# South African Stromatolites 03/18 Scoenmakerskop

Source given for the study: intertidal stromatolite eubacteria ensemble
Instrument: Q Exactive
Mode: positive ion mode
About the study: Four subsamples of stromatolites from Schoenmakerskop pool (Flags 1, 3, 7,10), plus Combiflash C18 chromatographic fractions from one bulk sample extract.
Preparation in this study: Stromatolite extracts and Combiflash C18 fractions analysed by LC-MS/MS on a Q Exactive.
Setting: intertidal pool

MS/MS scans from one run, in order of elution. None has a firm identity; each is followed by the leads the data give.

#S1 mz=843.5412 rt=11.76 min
477.2677: 25; 491.2084: 56 (C30H27N4O3+); 492.2159: 29; 503.2445: 835 (C32H31N4O2+); 521.2539: 175 (C32H33N4O3+); 537.2511: 36; 565.2450: 1000 (C33H33N4O5+); 843.5389: 32 (precursor)
-> C53H71N4O5+; most likely C53H70N4O5 as [M+H]+. No structure assigned. Class: Tetrapyrroles and derivatives.
Candidates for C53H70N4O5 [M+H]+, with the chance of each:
  39% Aristophyll-C, C=Cc1c(C)c2cc3nc(c4c5[nH]c(cc6nc(cc1[nH]2)C(C)=C6CC)c(C)c5C(=O)OC4=O)C(CCC(=O)OCC=C(C)CCCC(C)CCCC(C)CCCC(C)C)C3C
  5% C=CC1=C(C)c2cc3[nH]c(c4c5[nH]c(cc6nc(cc1n2)C(C)=C6CC)c(C)c5C(=O)OC4=O)C(CCC(=O)OCC(C)=CCCC(C)CCCC(C)CCCC(C)CC)C3C
  56% other

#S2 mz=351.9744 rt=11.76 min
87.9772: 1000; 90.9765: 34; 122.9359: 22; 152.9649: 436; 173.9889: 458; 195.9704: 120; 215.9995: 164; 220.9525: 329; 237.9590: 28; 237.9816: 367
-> Likely inorganic or metal-containing ion.

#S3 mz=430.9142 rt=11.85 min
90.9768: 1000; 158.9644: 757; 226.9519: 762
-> Reads as salt cluster ion (C6H6O12Na7+).

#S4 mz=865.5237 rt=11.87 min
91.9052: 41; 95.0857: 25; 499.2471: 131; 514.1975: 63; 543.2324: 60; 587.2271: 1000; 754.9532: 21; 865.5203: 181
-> C53H70N4NaO5+; most likely C53H70N4O5 as [M+Na]+. No structure assigned. Class: Tetrapyrroles and derivatives. This ion alone may not settle the call.

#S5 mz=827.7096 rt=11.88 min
81.0701: 96 (C6H9+); 95.0856: 127 (C7H11+); 109.1011: 77 (C8H13+); 135.8310: 41; 524.4852: 47; 549.4895: 131 (C35H65O4+); 571.4703: 125 (C35H64NaO4+); 827.7119: 1000 (precursor)
-> C51H96NaO6+; most likely C51H96O6 as [M+Na]+. No structure assigned.

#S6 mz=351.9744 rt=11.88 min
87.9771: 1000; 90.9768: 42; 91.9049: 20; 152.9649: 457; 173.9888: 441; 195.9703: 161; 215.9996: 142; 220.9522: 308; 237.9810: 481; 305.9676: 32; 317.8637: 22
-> Likely inorganic or metal-containing ion.

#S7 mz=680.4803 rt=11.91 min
87.0258: 33; 91.9061: 46; 327.0798: 133; 365.8699: 36; 383.1396: 259 (C22H24O4P+); 439.2027: 577 (C26H32O4P+); 495.2666: 1000 (C30H40O4P+ loss of C12H27N); 551.3304: 584 (C34H48O4P+ loss of C8H19N); 607.3908: 602 (C38H56O4P+ loss of C4H11N); 663.4570: 385 (C42H64O4P+ loss of NH3)
-> Likely Tris(2,4-di-tert-butylphenyl)phosphate, CC(C)(C)c1ccc(OP(=O)(Oc2ccc(C(C)(C)C)cc2C(C)(C)C)Oc2ccc(C(C)(C)C)cc2C(C)(C)C)c(C(C)(C)C)c1 (C42H63O4P, [M+NH4]+). Class: Organic phosphoric acids and derivatives.
Candidates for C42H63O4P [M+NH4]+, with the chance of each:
  84% Tris(2,4-di-tert-butylphenyl)phosphate, CC(C)(C)c1ccc(OP(=O)(Oc2ccc(C(C)(C)C)cc2C(C)(C)C)Oc2ccc(C(C)(C)C)cc2C(C)(C)C)c(C(C)(C)C)c1
  16% other

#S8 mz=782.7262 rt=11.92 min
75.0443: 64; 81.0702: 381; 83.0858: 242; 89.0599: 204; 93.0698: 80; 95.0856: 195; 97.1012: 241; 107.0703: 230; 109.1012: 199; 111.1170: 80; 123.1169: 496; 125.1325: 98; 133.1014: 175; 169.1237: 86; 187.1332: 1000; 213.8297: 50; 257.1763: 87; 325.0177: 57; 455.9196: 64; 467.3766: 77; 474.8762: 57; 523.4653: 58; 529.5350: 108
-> By mass alone: 133.1014 C10H13+, 125.1325 C9H17+, 123.1169 C9H15+, 111.1170 C8H15+, 109.1012 C8H13+, 107.0703 C4H11O3+, 97.1012 C7H13+, 95.0856 C7H11+, 93.0698 C7H9+, 89.0599 C4H9O2+, 83.0858 C6H11+, 81.0702 C6H9+, 75.0443 C3H7O2+.

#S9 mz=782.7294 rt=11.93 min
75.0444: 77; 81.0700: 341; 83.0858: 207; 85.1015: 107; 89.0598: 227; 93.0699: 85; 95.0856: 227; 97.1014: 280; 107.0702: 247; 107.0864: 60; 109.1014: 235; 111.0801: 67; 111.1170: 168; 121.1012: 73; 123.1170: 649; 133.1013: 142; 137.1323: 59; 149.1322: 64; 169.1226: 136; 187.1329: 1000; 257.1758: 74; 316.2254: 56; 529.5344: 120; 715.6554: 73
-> By mass alone: 169.1226 C10H17O2+, 149.1322 C11H17+, 137.1323 C10H17+, 133.1013 C10H13+, 123.1170 C9H15+, 121.1012 C9H13+, 111.1170 C8H15+, 109.1014 C8H13+, 107.0864 C8H11+, 107.0702 C4H11O3+, 97.1014 C7H13+, 95.0856 C7H11+, 93.0699 C7H9+, 89.0598 C4H9O2+, 85.1015 C6H13+, 83.0858 C6H11+, 81.0700 C6H9+, 75.0444 C3H7O2+.

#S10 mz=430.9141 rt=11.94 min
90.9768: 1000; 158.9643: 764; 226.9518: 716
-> Reads as salt cluster ion (C6H6O12Na7+).

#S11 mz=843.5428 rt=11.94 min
477.2662: 29; 488.2229: 21; 491.2044: 50; 503.2447: 894 (C32H31N4O2+); 521.2551: 182 (C32H33N4O3+); 537.2525: 35; 565.2453: 1000 (C33H33N4O5+); 843.5454: 24 (precursor)
-> C53H71N4O5+; most likely C53H70N4O5 as [M+H]+. No structure assigned. Class: Tetrapyrroles and derivatives.
Candidates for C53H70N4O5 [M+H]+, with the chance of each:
  39% Aristophyll-C, C=Cc1c(C)c2cc3nc(c4c5[nH]c(cc6nc(cc1[nH]2)C(C)=C6CC)c(C)c5C(=O)OC4=O)C(CCC(=O)OCC=C(C)CCCC(C)CCCC(C)CCCC(C)C)C3C
  5% C=CC1=C(C)c2cc3[nH]c(c4c5[nH]c(cc6nc(cc1n2)C(C)=C6CC)c(C)c5C(=O)OC4=O)C(CCC(=O)OCC(C)=CCCC(C)CCCC(C)CCCC(C)CC)C3C
  56% other

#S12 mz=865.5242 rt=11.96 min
90.0539: 43; 109.1019: 39; 224.1811: 48; 255.2262: 43; 279.9533: 45; 499.2493: 102; 514.1991: 77 (C32H29NNaO4+); 543.2360: 74 (C32H32N4NaO3+); 566.4666: 41; 587.2274: 1000; 605.2406: 53; 733.2164: 47; 775.2793: 51; 865.5245: 264 (precursor)
-> C53H70N4NaO5+; most likely C53H70N4O5 as [M+Na]+. No structure assigned. Class: Tetrapyrroles and derivatives. This ion alone may not settle the call.

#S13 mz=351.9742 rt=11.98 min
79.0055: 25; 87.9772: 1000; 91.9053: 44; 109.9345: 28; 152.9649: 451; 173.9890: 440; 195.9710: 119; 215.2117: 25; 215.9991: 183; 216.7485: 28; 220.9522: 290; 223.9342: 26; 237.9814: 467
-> Likely inorganic or metal-containing ion.

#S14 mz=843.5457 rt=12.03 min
109.1011: 24; 415.3409: 33; 477.2642: 37; 491.2103: 38; 503.2445: 970 (C32H31N4O2+); 521.2527: 205; 553.3445: 24; 565.2454: 1000 (C33H33N4O5+); 716.4847: 24; 843.5442: 33 (precursor)
-> Best ion formula, uncertain: C53H71N4O5+.

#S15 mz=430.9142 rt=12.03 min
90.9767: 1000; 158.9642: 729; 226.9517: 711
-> Reads as salt cluster ion (C6H6O12Na7+).

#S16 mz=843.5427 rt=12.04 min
132.1123: 24; 420.2317: 32; 420.6828: 24; 455.4237: 33; 491.2084: 35; 503.2448: 847 (C32H31N4O2+); 521.2551: 143 (C32H33N4O3+); 537.2516: 29; 539.2382: 26; 565.2452: 1000 (C33H33N4O5+)
-> Best ion formula, uncertain: C53H71N4O5+.

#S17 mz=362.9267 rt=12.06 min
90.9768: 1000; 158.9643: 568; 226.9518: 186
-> Likely inorganic or metal-containing ion.

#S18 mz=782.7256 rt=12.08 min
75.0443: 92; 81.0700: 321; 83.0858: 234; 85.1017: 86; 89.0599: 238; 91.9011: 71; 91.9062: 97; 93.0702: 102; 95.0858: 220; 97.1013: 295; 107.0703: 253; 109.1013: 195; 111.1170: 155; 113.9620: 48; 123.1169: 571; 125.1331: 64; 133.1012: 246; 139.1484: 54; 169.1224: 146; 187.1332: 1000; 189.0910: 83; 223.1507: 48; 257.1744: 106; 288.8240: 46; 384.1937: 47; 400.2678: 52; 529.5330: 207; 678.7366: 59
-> By mass alone: 139.1484 C10H19+, 133.1012 C10H13+, 125.1331 C9H17+, 123.1169 C9H15+, 111.1170 C8H15+, 109.1013 C8H13+, 107.0703 C4H11O3+, 97.1013 C7H13+, 95.0858 C7H11+, 93.0702 C7H9+, 89.0599 C4H9O2+, 85.1017 C6H13+, 83.0858 C6H11+, 81.0700 C6H9+, 75.0443 C3H7O2+.

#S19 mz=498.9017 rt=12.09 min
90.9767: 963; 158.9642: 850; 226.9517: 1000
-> Reads as salt cluster ion (C7H3O10F6Na6+).
